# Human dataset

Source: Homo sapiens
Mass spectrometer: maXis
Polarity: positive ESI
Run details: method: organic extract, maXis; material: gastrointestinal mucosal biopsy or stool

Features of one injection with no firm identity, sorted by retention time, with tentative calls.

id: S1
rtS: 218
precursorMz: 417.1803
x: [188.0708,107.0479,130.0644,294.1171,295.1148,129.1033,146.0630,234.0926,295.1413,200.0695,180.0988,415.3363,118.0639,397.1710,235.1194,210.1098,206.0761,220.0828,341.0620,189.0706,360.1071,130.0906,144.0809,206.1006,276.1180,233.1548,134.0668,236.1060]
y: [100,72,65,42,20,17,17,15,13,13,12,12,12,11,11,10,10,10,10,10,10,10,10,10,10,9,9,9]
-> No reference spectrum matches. Formula: undetermined. Fragments with one fitting formula: 144.0809 C10H10N+, 130.0644 C9H8N+.

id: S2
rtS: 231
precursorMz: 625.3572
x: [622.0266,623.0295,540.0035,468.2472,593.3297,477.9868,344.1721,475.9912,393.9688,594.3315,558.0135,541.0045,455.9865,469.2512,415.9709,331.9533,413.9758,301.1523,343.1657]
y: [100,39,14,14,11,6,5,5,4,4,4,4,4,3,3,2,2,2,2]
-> Ion formula C34H49N4O7+; adduct and structure open. A better scan would help confirm this. Much of the strong signal is not assigned to this ion.

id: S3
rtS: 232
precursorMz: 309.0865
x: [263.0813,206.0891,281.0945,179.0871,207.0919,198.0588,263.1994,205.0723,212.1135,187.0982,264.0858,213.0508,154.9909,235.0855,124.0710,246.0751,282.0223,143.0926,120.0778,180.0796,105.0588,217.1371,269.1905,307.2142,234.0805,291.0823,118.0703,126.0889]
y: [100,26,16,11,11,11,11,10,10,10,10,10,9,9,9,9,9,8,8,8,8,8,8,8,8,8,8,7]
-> Tentative composition C17H13N2O4+.
Chance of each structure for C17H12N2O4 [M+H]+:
- Flazin, O=C(O)c1cc2c([nH]c3ccccc32)c(-c2ccc(CO)o2)n1: 0.46
- something else: 0.54
Peaks:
- 180.0796 = C13H10N+
- 235.0855 = C15H11N2O+
- 263.0813 = C16H11N2O2+

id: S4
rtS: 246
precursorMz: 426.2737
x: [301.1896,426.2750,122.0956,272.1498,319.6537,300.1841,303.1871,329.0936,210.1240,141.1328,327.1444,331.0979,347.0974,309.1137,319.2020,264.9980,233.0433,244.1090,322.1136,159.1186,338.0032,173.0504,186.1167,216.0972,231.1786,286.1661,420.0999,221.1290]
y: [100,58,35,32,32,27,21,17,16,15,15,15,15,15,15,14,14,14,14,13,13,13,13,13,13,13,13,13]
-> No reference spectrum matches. Formula: undetermined.

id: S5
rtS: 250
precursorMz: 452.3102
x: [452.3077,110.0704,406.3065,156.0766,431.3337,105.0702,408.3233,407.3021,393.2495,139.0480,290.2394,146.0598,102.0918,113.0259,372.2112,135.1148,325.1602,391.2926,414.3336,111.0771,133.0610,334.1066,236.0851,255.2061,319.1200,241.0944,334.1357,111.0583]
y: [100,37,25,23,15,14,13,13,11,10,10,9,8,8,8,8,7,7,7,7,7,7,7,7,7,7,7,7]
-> Tentative composition C24H42N3O5+. A better scan would help confirm this.
Peaks:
- 102.0918 = C5H12NO+
- 105.0702 = C8H9+
- 110.0704 = C5H8N3+
- 133.0610 = C4H9N2O3+
- 146.0598 = C9H8NO+
- 156.0766 = C6H10N3O2+
- 241.0944 = C14H13N2O2+
- 255.2061 = C14H27N2O2+
- 391.2926 = C23H39N2O3+
- 406.3065 = C23H40N3O3+
- 408.3233 = C23H42N3O3+
- 452.3077 = precursor

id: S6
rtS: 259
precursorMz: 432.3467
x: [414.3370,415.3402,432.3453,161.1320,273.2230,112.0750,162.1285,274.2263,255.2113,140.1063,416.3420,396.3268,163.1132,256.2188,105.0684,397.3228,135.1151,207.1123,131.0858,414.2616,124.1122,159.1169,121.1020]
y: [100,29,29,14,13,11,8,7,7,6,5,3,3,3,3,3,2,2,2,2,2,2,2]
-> [M+H]+ of C27H45NO3; a weak lead is CC1CNC2C(C)C3C(CC4C5CCC6CC(O)CCC6(C)C5CCC43C)OC2(O)C1 or something close to it. Class: Steroids and steroid derivatives.
Chance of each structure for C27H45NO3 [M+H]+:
- CC1CNC2C(C)C3C(CC4C5CCC6CC(O)CCC6(C)C5CCC43C)OC2(O)C1: 0.35
- CC1CNC2(CC1O)OC1CC3C4CCC5CC(O)CCC5(C)C4CCC3(C)C1C2C: 0.06
- Peimine, CC1CCC2N(C1)CC1C3CC4C(CC(O)C5CC(O)CCC54C)C3CCC1C2(C)O: 0.03
- something else: 0.56
Peaks:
- 112.0750 = C6H10NO+
- 140.1063 = C8H14NO+
- 161.1320 = C12H17+
- 162.1285 = C11H16N+
- 255.2113 = C19H27+
- 414.3370 = C27H44NO2+
- 432.3453 = precursor

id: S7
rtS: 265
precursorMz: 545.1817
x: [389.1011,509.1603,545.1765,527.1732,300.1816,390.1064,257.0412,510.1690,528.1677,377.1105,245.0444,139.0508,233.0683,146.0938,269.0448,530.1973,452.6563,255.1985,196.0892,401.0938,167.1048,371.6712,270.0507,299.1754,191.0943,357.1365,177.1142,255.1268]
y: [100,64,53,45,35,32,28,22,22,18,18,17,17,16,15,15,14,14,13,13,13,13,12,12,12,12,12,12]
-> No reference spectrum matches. Formula: undetermined. Neutral losses: H2O to 527.1732, 2 H2O to 509.1603.

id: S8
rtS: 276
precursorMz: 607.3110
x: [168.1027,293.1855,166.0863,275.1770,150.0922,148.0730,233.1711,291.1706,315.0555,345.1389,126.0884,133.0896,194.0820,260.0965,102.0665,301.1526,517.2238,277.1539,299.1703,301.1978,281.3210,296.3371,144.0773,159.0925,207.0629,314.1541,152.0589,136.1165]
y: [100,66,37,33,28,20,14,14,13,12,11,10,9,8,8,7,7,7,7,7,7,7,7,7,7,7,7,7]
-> Tentative composition C33H43N4O7+. The call may need more than this one scan.
Peaks:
- 102.0665 = C3H8N3O+
- 166.0863 = C9H12NO2+
- 168.1027 = C9H14NO2+
- 194.0820 = C10H12NO3+
- 275.1770 = C21H23+
- 277.1539 = C15H21N2O3+
- 291.1706 = C16H23N2O3+
- 293.1855 = C16H25N2O3+
- 299.1703 = C13H23N4O4+
- 301.1526 = C17H21N2O3+
- 314.1541 = C22H20NO+
- 345.1389 = C13H21N4O7+
- 517.2238 = C31H33O7+

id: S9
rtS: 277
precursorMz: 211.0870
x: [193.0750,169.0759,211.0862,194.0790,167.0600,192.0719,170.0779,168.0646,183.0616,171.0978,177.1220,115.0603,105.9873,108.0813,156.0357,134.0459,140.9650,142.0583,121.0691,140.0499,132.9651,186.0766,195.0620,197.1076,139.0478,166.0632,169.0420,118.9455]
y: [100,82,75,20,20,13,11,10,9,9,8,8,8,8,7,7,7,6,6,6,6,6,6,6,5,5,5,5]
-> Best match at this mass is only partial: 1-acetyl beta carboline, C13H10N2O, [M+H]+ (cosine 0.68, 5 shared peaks). Formula candidates: C13H11N2O+ (score 0.87, explains 43%). Top candidate: [M+H]+ of C13H10N2O. Assuming C13H11N2O+: fragments: 193.0750 C13H9N2+, 169.0759 C11H9N2+, 167.0600 C11H7N2+, 166.0632 C12H8N+, 140.0499 C10H6N+. Neutral losses: H2O to 193.0750, C2H2O to 169.0759.

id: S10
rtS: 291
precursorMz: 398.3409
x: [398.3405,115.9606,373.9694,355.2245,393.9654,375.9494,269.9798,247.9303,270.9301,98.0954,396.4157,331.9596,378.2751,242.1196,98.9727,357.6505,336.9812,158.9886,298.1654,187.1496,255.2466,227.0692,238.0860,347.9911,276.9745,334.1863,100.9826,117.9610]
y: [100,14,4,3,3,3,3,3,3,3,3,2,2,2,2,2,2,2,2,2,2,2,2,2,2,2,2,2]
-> Ion formula C27H44NO+; adduct and structure open. Another ion of the same compound would help confirm this.

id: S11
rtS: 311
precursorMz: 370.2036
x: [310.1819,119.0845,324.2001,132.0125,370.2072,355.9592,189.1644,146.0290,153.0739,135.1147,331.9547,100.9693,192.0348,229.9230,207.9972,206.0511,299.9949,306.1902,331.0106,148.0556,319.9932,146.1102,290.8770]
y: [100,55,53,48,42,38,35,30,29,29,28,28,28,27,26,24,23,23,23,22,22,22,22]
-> Tentative composition C19H32NO4S+.

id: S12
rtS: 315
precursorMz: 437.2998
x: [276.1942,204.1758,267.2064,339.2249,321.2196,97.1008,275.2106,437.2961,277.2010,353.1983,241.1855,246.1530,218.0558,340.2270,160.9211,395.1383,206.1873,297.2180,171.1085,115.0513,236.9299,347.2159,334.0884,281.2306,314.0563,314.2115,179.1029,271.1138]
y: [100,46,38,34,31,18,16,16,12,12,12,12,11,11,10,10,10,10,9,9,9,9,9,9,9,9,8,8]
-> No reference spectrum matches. Formula: undetermined. Fragments with one fitting formula: 97.1008 C7H13+.

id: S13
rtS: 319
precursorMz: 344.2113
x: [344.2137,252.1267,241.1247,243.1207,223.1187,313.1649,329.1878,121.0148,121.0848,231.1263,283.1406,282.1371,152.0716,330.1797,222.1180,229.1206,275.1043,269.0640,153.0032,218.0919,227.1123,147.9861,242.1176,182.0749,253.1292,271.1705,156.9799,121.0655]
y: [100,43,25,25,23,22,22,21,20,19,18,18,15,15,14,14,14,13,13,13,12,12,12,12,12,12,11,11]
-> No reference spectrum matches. Formula: undetermined. Fragments with one fitting formula: 121.0848 C5H13O3+, 121.0655 C8H9O+.

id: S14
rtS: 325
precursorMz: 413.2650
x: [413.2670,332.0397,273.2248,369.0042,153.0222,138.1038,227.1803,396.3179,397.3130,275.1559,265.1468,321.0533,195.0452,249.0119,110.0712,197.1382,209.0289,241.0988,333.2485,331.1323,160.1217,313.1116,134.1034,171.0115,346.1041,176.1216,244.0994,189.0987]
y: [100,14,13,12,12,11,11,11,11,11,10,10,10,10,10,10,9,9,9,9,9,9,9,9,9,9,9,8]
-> Ion formula C24H38NaO4+; adduct and structure open. Another ion of the same compound would help confirm this.

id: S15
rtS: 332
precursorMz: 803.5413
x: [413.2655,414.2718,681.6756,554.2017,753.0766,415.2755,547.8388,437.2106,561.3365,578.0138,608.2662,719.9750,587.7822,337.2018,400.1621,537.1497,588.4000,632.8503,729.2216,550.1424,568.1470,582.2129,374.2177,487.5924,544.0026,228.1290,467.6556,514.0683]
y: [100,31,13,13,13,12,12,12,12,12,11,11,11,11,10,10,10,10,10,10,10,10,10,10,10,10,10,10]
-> Tentative composition C48H76NaO8+.

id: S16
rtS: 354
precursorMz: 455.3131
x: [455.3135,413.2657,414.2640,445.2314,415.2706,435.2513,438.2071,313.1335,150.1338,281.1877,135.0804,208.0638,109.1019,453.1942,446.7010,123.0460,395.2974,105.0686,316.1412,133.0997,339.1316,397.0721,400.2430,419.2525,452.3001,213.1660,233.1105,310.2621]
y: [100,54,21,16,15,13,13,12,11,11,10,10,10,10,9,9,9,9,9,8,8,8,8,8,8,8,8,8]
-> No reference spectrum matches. Formula: undetermined. Neutral losses: C3H6 to 413.2657. Fragments with one fitting formula: 109.1019 C8H13+.

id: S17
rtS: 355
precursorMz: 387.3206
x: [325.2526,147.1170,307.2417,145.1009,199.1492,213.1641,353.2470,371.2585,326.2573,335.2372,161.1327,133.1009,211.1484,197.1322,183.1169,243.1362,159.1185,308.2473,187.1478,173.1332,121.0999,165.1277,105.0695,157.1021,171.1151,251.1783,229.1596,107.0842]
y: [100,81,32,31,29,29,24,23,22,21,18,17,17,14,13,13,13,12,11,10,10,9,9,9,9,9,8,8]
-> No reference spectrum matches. Formula: undetermined. Fragments with one fitting formula: 165.1277 C11H17O+, 161.1327 C12H17+, 147.1170 C11H15+, 145.1009 C11H13+, 133.1009 C10H13+, 105.0695 C8H9+.

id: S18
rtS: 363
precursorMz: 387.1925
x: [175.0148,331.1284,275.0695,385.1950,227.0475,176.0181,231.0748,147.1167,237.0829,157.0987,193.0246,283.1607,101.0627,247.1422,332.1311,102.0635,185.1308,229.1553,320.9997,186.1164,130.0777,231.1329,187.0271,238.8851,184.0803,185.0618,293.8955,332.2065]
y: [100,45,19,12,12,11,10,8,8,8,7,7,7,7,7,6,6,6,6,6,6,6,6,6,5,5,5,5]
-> Tentative composition C21H27N2O5+.

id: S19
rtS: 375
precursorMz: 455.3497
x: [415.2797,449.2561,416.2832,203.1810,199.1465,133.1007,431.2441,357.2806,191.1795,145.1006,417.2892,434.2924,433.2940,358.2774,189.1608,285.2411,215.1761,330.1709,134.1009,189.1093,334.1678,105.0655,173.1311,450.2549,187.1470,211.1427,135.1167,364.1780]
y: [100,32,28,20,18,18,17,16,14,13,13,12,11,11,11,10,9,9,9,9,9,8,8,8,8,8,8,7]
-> Tentative composition C30H47O3+. Much of the strong signal is not assigned to this ion.
